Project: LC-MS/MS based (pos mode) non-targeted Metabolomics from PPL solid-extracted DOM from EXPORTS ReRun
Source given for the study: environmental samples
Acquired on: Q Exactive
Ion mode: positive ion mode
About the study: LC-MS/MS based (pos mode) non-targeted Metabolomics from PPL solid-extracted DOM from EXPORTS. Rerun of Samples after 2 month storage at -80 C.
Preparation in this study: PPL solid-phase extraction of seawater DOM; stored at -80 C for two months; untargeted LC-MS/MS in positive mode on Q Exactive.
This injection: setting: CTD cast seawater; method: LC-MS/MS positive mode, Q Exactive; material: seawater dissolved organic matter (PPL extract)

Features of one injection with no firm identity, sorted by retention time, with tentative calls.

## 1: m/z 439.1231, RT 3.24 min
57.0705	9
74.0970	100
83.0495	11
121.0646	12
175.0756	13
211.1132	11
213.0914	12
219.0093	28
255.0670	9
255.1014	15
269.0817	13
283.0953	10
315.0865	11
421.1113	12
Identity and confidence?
Ion formula probably C20H23O11+. Estimated probability 0.61.
Assigned peaks: 57.0705 = C4H9+; 83.0495 = C5H7O+; 121.0646 = C8H9O+; 175.0756 = C11H11O2+; 211.1132 = C15H15O+; 213.0914 = C14H13O2+; 255.1014 = C16H15O3+; 269.0817 = C16H13O4+; 315.0865 = C17H15O6+

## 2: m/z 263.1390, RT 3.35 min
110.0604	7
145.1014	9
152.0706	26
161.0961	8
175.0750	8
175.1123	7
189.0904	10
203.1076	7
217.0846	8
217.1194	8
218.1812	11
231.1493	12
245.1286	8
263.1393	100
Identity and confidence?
Likely formula C14H18N2O3 ([M+H]+, ion C14H19N2O3+). A better scan would help confirm this. Estimated probability 0.72.
Ranked candidates for C14H18N2O3 [M+H]+: Methohexital, C=CCC1(C(C)C#CCC)C(=O)NC(=O)N(C)C1=O 0.20; Reposal, CCC1(C2=CC3CCC(C2)C3)C(=O)NC(=O)NC1=O 0.05; none of these 0.75
Assigned peaks: 110.0604 = C6H8NO+; 145.1014 = C11H13+; 152.0706 = C8H10NO2+; 161.0961 = C11H13O+; 175.0750 = C11H11O2+; 175.1123 = C12H15O+; 203.1076 = C13H15O2+; 245.1286 = C14H17N2O2+; 263.1393 = C14H19N2O3+ precursor

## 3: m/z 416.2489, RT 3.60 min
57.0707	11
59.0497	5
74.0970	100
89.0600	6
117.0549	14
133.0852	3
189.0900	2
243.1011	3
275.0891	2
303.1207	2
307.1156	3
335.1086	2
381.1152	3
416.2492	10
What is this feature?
Ion formula probably C17H38NO10+. This ion alone may not settle the call. Estimated probability 0.79.
Assigned peaks: 57.0707 = C4H9+; 59.0497 = C3H7O+; 89.0600 = C4H9O2+; 117.0549 = C5H9O3+; 416.2492 = C17H38NO10+ precursor

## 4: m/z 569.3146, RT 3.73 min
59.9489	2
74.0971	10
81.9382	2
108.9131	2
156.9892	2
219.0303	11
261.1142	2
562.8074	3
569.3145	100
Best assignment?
Composition C24H50NaO13+; not identified further. This ion alone may not settle the call.

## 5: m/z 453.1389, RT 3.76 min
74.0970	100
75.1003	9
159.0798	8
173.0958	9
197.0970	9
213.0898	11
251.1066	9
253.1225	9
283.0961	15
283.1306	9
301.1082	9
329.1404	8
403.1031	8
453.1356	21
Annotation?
Fragments with one fitting formula: 74.0970 C4H12N+. Formula: undetermined. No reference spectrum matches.

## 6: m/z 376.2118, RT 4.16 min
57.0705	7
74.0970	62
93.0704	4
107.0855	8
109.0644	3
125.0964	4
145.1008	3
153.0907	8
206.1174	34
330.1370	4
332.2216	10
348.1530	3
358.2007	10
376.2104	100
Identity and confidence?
Fragments with one fitting formula: 125.0964 C8H13O+, 107.0855 C8H11+, 93.0704 C7H9+, 74.0970 C4H12N+, 57.0705 C4H9+. Formula: undetermined. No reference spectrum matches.

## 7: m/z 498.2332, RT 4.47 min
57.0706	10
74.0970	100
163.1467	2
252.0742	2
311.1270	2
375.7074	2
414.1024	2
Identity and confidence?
Ion formula probably C24H36NO10+. Estimated probability 0.66.
Ranked candidates for C24H32O10 [M+NH4]+: Acevaltrate, CC(=O)OCC1=COC(OC(=O)CC(C)C)C2C1=CC(OC(=O)CC(C)(C)OC(C)=O)C21CO1 0.20; none of these 0.80
Assigned peaks: 57.0706 = C4H9+; 74.0970 = C4H12N+

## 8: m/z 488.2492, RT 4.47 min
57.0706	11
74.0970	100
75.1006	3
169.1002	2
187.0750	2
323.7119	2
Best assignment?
Fragments with one fitting formula: 74.0970 C4H12N+. Ranked ion formulas (unconfirmed): C23H38NO10+, score 0.35. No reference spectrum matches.

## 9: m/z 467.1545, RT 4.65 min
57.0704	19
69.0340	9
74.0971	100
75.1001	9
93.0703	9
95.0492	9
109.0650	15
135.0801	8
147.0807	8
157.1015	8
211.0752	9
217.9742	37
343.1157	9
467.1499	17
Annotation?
Fragments with one fitting formula: 157.1015 C12H13+, 109.0650 C7H9O+, 95.0492 C6H7O+, 93.0703 C7H9+, 74.0971 C4H12N+, 69.0340 C4H5O+, 57.0704 C4H9+. Formula: undetermined. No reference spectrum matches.

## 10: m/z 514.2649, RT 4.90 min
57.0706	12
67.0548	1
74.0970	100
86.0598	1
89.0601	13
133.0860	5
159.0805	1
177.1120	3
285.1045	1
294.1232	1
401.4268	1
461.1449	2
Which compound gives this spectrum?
Ranked ion formulas (unconfirmed): C25H40NO10+, score 0.63. If C25H40NO10+: main product ions: 133.0860 C6H13O3+, 89.0601 C4H9O2+, 57.0706 C4H9+. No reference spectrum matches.

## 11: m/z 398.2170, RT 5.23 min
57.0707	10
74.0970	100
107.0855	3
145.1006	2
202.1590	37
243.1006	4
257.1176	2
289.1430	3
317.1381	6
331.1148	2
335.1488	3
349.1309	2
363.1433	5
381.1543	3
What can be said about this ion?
Ion formula probably C20H32NO7+. This ion alone may not settle the call. Estimated probability 0.61.
Assigned peaks: 57.0707 = C4H9+; 74.0970 = C4H12N+; 202.1590 = C14H20N+

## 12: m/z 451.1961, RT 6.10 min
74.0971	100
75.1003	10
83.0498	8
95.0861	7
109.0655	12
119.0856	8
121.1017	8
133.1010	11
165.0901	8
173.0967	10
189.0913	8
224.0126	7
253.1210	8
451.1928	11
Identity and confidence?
Ion formula probably C23H31O9+. The call may need more than this one scan. Much of the strong signal is not assigned to this ion.

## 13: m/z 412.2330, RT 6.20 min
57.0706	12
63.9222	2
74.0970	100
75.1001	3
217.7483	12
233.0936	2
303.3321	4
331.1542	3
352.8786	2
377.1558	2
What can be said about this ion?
Fragments with one fitting formula: 74.0970 C4H12N+. Ranked ion formulas (unconfirmed): C21H34NO7+, score 0.42. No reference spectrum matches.

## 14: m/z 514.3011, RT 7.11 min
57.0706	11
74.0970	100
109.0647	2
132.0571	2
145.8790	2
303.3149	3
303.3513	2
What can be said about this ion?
Fragments with one fitting formula: 74.0970 C4H12N+. Ranked ion formulas (unconfirmed): C26H44NO9+, score 0.41. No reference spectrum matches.

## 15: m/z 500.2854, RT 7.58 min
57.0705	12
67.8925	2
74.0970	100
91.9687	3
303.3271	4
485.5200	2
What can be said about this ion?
Fragments with one fitting formula: 74.0970 C4H12N+. Ranked ion formulas (unconfirmed): C25H42NO9+, score 0.34. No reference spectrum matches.

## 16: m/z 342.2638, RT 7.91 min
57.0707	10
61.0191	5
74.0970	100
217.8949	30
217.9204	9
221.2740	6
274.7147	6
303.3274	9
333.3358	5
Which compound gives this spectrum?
Fragments with one fitting formula: 74.0970 C4H12N+. Ranked ion formulas (unconfirmed): C19H36NO4+, score 0.25. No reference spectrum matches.

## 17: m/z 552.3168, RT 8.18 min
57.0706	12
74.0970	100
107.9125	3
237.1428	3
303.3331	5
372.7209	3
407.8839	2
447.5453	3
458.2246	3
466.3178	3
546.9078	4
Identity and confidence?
Fragments with one fitting formula: 74.0970 C4H12N+. Ranked ion formulas (unconfirmed): C29H46NO9+, score 0.24. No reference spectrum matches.

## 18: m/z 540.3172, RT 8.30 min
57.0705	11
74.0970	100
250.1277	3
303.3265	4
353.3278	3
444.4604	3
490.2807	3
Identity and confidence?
Ion formula probably C28H46NO9+. This ion alone may not settle the call. Estimated probability 0.80.
Assigned peaks: 57.0705 = C4H9+; 74.0970 = C4H12N+

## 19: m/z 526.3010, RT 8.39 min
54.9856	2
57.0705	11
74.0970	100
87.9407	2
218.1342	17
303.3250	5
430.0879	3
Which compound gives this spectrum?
Ion formula probably C27H44NO9+. This ion alone may not settle the call. Estimated probability 0.69.
Assigned peaks: 57.0705 = C4H9+; 74.0970 = C4H12N+

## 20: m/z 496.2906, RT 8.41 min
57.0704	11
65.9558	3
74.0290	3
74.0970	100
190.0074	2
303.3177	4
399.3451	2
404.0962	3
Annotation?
Fragments with one fitting formula: 74.0970 C4H12N+, 57.0704 C4H9+. Formula: undetermined. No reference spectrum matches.

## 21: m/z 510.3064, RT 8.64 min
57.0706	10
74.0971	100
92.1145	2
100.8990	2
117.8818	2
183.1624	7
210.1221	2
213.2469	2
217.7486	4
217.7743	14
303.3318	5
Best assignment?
Fragments with one fitting formula: 74.0971 C4H12N+. Ranked ion formulas (unconfirmed): C27H44NO8+, score 0.17. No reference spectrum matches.

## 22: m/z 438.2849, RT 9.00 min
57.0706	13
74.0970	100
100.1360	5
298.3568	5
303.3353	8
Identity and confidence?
Ion formula probably C24H40NO6+. This ion alone may not settle the call. Estimated probability 0.59.
Assigned peaks: 57.0706 = C4H9+; 74.0970 = C4H12N+

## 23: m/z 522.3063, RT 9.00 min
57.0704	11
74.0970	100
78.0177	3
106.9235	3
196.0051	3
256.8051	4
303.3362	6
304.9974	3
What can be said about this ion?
Ion formula probably C28H44NO8+. Estimated probability 0.56.
Assigned peaks: 57.0704 = C4H9+; 74.0970 = C4H12N+

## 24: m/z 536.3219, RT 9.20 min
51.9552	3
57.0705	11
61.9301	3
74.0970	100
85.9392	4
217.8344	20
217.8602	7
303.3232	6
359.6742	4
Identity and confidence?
Fragments with one fitting formula: 74.0970 C4H12N+, 57.0705 C4H9+. Ranked ion formulas (unconfirmed): C29H46NO8+, score 0.28. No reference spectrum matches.

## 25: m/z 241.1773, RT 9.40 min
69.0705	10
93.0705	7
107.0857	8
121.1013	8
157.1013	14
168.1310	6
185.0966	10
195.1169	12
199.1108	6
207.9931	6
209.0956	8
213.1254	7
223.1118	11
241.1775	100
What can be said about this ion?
Ion formula probably C12H26NaO3+.

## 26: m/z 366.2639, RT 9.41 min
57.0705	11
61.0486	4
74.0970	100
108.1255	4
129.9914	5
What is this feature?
Likely formula C21H35NO4 ([M+H]+, ion C21H36NO4+). Estimated probability 0.72.
Ranked candidates: CCCN(C)C(=O)CCc1cc(OCC(C)C)c(O)c(OCC(C)C)c1 as [M+H]+ 0.07; CC(C)(C)OC(=O)C(O)c1c(C=O)cc(C(C)(C)C)cc1C(C)(C)C as [M+NH4]+ 0.03; none of these 0.90
Assigned peaks: 57.0705 = C4H9+; 74.0970 = C4H12N+

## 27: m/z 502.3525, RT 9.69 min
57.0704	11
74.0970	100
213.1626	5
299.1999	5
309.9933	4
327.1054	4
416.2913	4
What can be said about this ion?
Ion formula probably C30H48NO5+. Estimated probability 0.57.
Assigned peaks: 57.0704 = C4H9+; 74.0970 = C4H12N+

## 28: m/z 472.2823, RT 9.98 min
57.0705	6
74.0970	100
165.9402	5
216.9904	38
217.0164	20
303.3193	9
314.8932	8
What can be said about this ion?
Fragments with one fitting formula: 74.0970 C4H12N+, 57.0705 C4H9+. Ranked ion formulas (unconfirmed): C24H43NO6P+, score 0.43. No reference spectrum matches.

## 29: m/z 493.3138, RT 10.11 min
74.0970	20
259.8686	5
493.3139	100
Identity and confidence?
Composition C26H46NaO7+; not identified further. This ion alone may not settle the call.
